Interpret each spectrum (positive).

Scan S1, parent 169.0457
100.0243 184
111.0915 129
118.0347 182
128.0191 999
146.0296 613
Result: Probably not a sample metabolite as such: magnesium adduct ion, MgC5H9N2O3+. Estimated probability 0.65. CE 28.

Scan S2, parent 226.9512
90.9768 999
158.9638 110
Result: Probably not a sample metabolite as such: salt cluster ion, C3H3O6Na4+. Estimated probability 0.97. CE 28.

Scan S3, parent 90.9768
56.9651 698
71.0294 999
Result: Reads as inorganic or metal-containing ion. Estimated probability 0.80. CE 28.

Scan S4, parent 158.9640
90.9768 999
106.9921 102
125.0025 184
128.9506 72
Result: Reads as inorganic or metal-containing ion. Estimated probability 0.65. CE 28.

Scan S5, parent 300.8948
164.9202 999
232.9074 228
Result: Reads as inorganic or metal-containing ion. Estimated probability 0.80. CE 28.

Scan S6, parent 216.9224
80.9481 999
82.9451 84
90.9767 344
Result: Probably not a sample metabolite as such: salt cluster ion, C2O2ClF3Na3+. Estimated probability 0.97. CE 28.

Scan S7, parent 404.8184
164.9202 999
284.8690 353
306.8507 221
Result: Reads as inorganic or metal-containing ion. Estimated probability 0.80. CE 28.

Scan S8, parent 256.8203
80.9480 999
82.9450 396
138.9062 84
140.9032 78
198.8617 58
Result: Reads as inorganic or metal-containing ion. Estimated probability 0.80. CE 28.

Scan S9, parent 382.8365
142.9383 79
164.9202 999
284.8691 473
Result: Reads as inorganic or metal-containing ion. Estimated probability 0.80. CE 28.

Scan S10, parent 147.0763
84.0445 999 C4H6NO+
130.0497 433 C5H8NO3+
147.0761 600 C5H11N2O3+ precursor
Result: Likely Glutamine, NC(=O)CCC(N)C(=O)O (C5H10N2O3, [M+H]+). Estimated probability 0.89. CE 28.
Chance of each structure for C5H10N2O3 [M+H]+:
  Glutamine, NC(=O)CCC(N)C(=O)O, p=0.89
  not listed, p=0.11

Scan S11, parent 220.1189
141.0001 44
148.0612 54 C6H6N5+
160.0616 44 C7H6N5+
202.1084 68 C10H12N5+
220.1187 999 C10H14N5O+ precursor
Result: [M+H]+ of C10H13N5O; best candidate, uncertain: Zeatin, CC(=CCNc1nc[nH]c2ncnc1-2)CO. Class: Imidazopyrimidines. Estimated probability 0.59. CE 28.
Chance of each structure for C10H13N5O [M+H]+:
  Zeatin, CC(=CCNc1nc[nH]c2ncnc1-2)CO, p=0.59
  CC1(CCc2nc(N)c3[nH]cnc3n2)CO1 (in silico), p=0.03
  not listed, p=0.38

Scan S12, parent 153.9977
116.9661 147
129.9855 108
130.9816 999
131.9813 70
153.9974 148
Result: Reads as inorganic or metal-containing ion. Estimated probability 0.80. CE 28.

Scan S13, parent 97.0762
56.0498 278 C3H6N+
68.0497 211 C4H6N+
70.0654 217 C4H8N+
80.0497 186 C5H6N+
87.0041 335
97.0760 999 C5H9N2+ precursor
Result: The ion is C5H9N2+. Estimated probability 0.92. CE 28.

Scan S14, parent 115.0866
58.0655 999 C3H8N+
70.0655 196 C4H8N+
72.9374 177
86.0602 166 C4H8NO+
96.0807 124
98.0964 188
115.0866 152 C5H11N2O+ precursor
Result: Likely formula C5H10N2O ([M+H]+, ion C5H11N2O+). Class: Carboxylic acids and derivatives. Estimated probability 0.84. CE 28.
Chance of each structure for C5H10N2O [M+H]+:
  1,3-Dimethyl-2-imidazolidinone, CN1CCN(C)C1=O, p=0.30
  not listed, p=0.70

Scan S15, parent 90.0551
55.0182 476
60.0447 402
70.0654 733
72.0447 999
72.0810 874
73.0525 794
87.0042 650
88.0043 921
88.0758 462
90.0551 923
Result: Tentative composition C3H8NO2+. CE 28.

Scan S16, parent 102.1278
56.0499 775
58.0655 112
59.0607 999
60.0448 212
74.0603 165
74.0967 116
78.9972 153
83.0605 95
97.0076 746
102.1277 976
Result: Tentative composition C6H16N+. This spectrum alone may not be enough to confirm it. Some main peaks are unassigned, so the spectrum may be mixed. CE 28.
